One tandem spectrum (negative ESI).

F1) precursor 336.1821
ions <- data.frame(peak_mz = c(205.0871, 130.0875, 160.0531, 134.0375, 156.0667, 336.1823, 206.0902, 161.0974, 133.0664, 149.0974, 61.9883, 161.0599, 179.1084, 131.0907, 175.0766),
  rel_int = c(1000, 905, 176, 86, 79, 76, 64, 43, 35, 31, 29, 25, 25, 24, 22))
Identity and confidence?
Tentative composition C18H26NO5-. Class: Carboxylic acids and derivatives. Energy setting: 27.5.
Annotated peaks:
- 130.0875 = C6H12NO2-
- 156.0667 = C7H10NO3-
- 160.0531 = C10H8O2-•
- 161.0974 = C11H13O-
- 205.0871 = C12H13O3-
- 336.1823 = precursor

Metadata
Study organism: Persicaria chinensis
Mass spectrometer: Q Exactive
Data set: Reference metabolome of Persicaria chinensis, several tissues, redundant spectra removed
